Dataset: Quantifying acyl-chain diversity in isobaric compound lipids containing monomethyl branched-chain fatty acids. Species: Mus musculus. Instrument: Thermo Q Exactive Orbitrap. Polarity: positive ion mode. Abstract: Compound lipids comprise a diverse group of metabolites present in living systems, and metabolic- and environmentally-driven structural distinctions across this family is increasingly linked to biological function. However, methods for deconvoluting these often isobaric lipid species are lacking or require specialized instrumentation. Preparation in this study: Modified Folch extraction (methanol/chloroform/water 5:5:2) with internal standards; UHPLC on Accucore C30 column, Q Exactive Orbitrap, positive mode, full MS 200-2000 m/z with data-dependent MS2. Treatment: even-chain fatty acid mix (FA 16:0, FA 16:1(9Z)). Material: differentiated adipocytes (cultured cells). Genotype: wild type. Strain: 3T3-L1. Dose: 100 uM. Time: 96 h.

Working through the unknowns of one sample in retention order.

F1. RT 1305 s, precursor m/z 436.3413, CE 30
Mz 149.0230 Int 999 C8H5O3+
Mz 167.0334 Int 150 C8H7O4+
Mz 71.0854 Int 134 C5H11+
Mz 57.0699 Int 118 C4H9+
Interpretation: Ion C26H46NO4+, likely [M+NH4]+ of C26H42O4; structure open.
Chance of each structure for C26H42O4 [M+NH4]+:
- Dinonyl phthalate, CCCCCCCCCOC(=O)c1ccccc1C(=O)OCCCCCCCCC (0.11)
- Octyl decyl phthalate, CCCCCCCCCCOC(=O)c1ccccc1C(=O)OCCCCCCCC (0.05)
- 1-O-heptyl 2-O-undecyl benzene-1,2-dicarboxylate, CCCCCCCCCCCOC(=O)c1ccccc1C(=O)OCCCCCCC (0.04)
- bis(2-ethylheptyl) benzene-1,2-dicarboxylate, CCCCCC(CC)COC(=O)c1ccccc1C(=O)OCC(CC)CCCCC (0.03)
- not listed (0.77)

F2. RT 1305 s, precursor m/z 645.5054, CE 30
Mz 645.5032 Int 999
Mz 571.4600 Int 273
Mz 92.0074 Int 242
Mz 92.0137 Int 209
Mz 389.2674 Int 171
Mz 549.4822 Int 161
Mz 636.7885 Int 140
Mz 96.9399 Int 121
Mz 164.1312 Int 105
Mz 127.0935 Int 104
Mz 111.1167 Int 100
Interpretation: Composition C38H70NaO6+; not identified further. This ion alone may not settle the call.

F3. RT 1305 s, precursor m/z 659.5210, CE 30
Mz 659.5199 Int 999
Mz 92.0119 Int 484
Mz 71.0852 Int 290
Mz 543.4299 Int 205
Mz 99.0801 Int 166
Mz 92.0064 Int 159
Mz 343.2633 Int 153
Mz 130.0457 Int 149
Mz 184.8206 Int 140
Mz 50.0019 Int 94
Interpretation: Composition C39H72NaO6+; not identified further. A better scan would help confirm this.

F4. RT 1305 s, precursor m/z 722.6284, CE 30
Mz 60.0809 Int 999 C3H10N+
Mz 74.0965 Int 233 C4H12N+
Mz 89.0597 Int 156
Mz 71.0855 Int 72 C5H11+
Mz 143.8203 Int 67
Mz 401.2923 Int 58
Mz 168.8491 Int 52
Mz 201.1167 Int 51
Mz 59.0607 Int 49
Interpretation: Best ion formula, uncertain: C44H84NO6+. This ion alone may not settle the call.

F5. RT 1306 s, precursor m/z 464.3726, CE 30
Mz 74.0962 Int 999 C4H12N+
Mz 57.0699 Int 31
Mz 149.0236 Int 31
Interpretation: Best ion formula, uncertain: C28H50NO4+.

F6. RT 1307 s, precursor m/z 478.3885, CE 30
Mz 88.1119 Int 999 C5H14N+
Interpretation: Best ion formula, uncertain: C29H52NO4+.

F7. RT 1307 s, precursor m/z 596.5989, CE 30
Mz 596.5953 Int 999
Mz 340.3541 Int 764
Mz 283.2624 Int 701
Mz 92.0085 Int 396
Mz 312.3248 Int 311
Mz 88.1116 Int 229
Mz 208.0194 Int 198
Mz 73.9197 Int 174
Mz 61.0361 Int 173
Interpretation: Composition C38H78NO3+; not identified further. A better scan would help confirm this.

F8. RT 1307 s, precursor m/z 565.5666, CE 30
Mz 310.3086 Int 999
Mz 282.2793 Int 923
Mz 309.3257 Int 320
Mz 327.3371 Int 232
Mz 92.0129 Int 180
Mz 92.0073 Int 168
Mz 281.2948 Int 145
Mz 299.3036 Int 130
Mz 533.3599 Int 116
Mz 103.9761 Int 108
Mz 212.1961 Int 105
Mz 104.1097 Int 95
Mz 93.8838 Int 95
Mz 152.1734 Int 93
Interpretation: Composition C36H73N2O2+; not identified further.
